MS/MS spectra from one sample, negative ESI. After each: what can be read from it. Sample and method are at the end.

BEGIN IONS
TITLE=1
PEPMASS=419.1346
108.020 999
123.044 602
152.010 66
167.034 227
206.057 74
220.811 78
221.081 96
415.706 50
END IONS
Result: Ion formula probably C21H23O9-.

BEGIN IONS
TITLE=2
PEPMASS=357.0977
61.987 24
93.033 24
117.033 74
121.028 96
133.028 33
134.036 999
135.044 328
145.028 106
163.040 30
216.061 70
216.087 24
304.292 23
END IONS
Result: Ion C19H17O7-, likely [M-H]- of C19H18O7; structure open.

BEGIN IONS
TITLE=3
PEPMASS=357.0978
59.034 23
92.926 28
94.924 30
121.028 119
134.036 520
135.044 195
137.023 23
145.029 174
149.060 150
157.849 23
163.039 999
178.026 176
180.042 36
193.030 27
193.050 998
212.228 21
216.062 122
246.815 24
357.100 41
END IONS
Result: Ion formula C19H17O7-; adduct and structure open.

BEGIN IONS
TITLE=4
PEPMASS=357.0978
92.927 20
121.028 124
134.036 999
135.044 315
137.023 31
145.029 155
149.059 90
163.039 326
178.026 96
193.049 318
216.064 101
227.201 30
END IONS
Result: Ion formula C19H17O7-; adduct and structure open.

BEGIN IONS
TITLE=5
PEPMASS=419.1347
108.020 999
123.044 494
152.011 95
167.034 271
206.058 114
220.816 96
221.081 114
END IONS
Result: Ion formula probably C21H23O9-.

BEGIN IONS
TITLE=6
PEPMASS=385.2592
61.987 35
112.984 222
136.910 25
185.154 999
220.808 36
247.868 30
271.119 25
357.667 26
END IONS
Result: Ion formula probably C21H37O6-. A better scan would help confirm this.
Chance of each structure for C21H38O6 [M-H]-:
CCCCCCCCCCC(=O)OC(C(C)C)C(OC(=O)C(C)C)C(=O)O: 0.13
not listed: 0.87
Peak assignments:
185.154: C11H21O2-

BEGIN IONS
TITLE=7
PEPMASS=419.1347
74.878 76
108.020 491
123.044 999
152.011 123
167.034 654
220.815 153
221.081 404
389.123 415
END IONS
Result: Ion C21H23O9-, likely [M-H]- of C21H24O9; structure open.

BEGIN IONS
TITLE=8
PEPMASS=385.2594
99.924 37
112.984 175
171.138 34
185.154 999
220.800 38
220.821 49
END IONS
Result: Ion formula probably C21H37O6-.

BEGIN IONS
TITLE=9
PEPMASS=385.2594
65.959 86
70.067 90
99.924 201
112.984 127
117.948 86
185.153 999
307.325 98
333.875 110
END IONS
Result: Ion formula probably C21H37O6-.

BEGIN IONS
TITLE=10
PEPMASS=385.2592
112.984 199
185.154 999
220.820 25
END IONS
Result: Ion formula probably C21H37O6-.

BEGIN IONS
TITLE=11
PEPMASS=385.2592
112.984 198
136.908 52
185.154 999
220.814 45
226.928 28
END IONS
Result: Ion formula probably C21H37O6-.

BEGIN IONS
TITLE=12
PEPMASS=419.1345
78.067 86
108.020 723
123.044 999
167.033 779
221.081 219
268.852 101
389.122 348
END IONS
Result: Ion formula probably C21H23O9-.

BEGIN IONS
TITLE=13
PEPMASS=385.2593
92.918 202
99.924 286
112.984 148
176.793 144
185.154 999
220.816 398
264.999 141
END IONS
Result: Ion formula probably C21H37O6-. Some main peaks are unassigned, so the spectrum may be mixed.

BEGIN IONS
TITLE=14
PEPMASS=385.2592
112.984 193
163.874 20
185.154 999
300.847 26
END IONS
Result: Ion formula probably C21H37O6-.
Peak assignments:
185.154: C11H21O2-

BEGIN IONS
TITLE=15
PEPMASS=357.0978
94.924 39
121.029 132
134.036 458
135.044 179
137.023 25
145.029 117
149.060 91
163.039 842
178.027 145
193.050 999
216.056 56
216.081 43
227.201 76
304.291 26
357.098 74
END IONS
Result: Ion formula C19H17O7-; adduct and structure open.

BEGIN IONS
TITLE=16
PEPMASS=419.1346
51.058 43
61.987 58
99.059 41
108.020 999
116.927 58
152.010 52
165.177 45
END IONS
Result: Ion formula probably C21H23O9-. A better scan would help confirm this.

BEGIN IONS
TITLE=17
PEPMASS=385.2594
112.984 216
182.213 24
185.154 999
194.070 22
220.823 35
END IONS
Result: Ion formula probably C21H37O6-.

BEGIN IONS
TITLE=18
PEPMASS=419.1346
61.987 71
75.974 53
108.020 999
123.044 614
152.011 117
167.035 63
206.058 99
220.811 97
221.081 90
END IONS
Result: Ion formula probably C21H23O9-. Some main peaks are unassigned, so the spectrum may be mixed.

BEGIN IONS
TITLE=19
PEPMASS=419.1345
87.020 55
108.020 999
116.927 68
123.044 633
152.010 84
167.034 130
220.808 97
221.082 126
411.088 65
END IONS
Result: Ion formula probably C21H23O9-.
